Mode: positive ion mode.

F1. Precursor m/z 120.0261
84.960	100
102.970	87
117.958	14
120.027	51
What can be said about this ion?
Likely inorganic or metal-containing ion. A better scan would help confirm this. RT = 10.0 min

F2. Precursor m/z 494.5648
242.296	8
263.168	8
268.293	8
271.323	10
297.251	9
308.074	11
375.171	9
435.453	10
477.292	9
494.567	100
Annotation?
Tentative composition C34H72N+. A better scan would help confirm this. RT = 8.7 min

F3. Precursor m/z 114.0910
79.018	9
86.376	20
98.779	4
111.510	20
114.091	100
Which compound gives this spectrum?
Ion formula C6H12NO+; adduct and structure open. A better scan would help confirm this. RT = 9.2 min

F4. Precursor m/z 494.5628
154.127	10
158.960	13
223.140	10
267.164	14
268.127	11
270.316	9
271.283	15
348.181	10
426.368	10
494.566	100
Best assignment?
Tentative composition C34H72N+. A better scan would help confirm this. RT = 9.2 min

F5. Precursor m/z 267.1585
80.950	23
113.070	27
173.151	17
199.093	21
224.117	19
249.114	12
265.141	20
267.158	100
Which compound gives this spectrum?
Tentative composition C13H24NaO4+. A better scan would help confirm this. RT = 9.9 min

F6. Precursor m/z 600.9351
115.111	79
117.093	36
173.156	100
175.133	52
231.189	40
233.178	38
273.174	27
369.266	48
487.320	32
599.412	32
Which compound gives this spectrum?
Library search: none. No confident formula. Fragments with one fitting formula: 173.156 C10H21O2+, 117.093 C6H13O2+. RT = 8.7 min

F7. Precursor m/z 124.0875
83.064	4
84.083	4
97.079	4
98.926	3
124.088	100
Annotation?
Tentative composition C6H10N3+. A better scan would help confirm this. RT = 9.0 min

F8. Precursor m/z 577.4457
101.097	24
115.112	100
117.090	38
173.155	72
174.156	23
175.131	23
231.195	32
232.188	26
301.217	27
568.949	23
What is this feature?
Tentative composition C35H61O6+. RT = 8.5 min.
Peak assignments: 301.217 = C20H29O2+ | 231.195 = C13H27O3+ | 175.131 = C9H19O3+ | 173.155 = C10H21O2+ | 117.090 = C6H13O2+ | 115.112 = C7H15O+ | 101.097 = C6H13O+

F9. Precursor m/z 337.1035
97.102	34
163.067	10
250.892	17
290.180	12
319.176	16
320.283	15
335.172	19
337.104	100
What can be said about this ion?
Tentative composition C18H18NaO5+. Another ion of the same compound would help confirm this. RT = 9.1 min

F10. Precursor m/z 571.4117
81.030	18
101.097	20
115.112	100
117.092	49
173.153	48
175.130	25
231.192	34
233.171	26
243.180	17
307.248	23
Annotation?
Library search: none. No confident formula. RT = 8.5 min

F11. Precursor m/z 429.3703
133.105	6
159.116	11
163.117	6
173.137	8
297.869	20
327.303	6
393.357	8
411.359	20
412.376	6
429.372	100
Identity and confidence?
Tentative composition C29H49O2+. RT = 8.6 min

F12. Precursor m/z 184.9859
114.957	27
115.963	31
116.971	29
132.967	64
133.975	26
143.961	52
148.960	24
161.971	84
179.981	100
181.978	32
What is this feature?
Likely inorganic or metal-containing ion. RT = 10.0 min

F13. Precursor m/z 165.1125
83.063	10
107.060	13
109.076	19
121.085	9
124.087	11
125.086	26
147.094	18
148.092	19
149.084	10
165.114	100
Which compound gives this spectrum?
Ion formula C8H13N4+; adduct and structure open. A better scan would help confirm this. RT = 10.0 min

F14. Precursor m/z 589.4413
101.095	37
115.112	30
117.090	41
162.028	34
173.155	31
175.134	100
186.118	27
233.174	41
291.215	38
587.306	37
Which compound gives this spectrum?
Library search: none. Candidate ion formulas, none certain: C31H61N2O8+ 0.10. RT = 8.7 min

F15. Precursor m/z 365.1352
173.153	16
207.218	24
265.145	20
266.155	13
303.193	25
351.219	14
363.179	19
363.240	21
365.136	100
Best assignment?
Tentative composition C20H22NaO5+. Another ion of the same compound would help confirm this. RT = 9.3 min

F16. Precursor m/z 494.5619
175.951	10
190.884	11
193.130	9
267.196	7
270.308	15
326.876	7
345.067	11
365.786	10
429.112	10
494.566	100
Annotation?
Tentative composition C34H72N+. A better scan would help confirm this. RT = 9.9 min

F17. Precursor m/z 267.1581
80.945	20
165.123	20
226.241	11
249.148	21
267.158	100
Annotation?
Tentative composition C15H23O4+. RT = 9.2 min

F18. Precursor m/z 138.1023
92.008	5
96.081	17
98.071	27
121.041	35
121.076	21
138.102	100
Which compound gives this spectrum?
C7H12N3+; most likely C7H11N3 as [M+H]+. No structure assigned. RT = 10.0 min.
Peak assignments: 138.102 = C7H12N3+ (precursor) | 121.076 = C7H9N2+ (NH3 lost) | 98.071 = C4H8N3+ (C3H4 lost) | 96.081 = C6H10N+ (CH2N2 lost)

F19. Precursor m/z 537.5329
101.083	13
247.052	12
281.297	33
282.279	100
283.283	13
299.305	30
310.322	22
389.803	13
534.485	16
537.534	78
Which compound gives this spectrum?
Tentatively N-[2-(hexadecanoylamino)ethyl]hexadecanamide, CCCCCCCCCCCCCCCC(=O)NCCNC(=O)CCCCCCCCCCCCCCC or a related isomer (C34H68N2O2, [M+H]+). Class: Fatty Acyls. A better scan would help confirm this. RT = 8.9 min.
Peak assignments: 537.534 = C34H69N2O2+ (precursor) | 299.305 = C18H39N2O+ | 282.279 = C18H36NO+ | 281.297 = C18H37N2+
Possible structures for C34H68N2O2 [M+H]+ (probability): N-[2-(hexadecanoylamino)ethyl]hexadecanamide, CCCCCCCCCCCCCCCC(=O)NCCNC(=O)CCCCCCCCCCCCCCC (59%) | other (41%)

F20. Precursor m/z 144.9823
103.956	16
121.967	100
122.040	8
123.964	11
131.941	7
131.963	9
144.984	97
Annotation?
Probably not a sample metabolite as such: chromium adduct ion, CrC2H7NO3+. RT = 10.0 min

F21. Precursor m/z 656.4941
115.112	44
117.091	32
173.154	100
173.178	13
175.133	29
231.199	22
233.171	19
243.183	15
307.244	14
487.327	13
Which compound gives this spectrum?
Tentative composition C33H70NO11+. RT = 9.1 min.
Peak assignments: 307.244 = C23H31+ | 175.133 = C9H19O3+ | 173.154 = C10H21O2+ | 117.091 = C6H13O2+ | 115.112 = C7H15O+

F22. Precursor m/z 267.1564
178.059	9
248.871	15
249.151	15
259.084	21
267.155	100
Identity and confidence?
Ion formula C13H24NaO4+; adduct and structure open. A better scan would help confirm this. RT = 8.7 min

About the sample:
Organism or sample type: Homo sapiens
Acquired on: maXis
Sample metadata: material: skin swab, armpit; time: Week 9; clinical group: healthy; method: reverse phase C18, positive ESI, Maxis Impact II
Title: Lululemon clothes study
Keywords: clothes, beauty
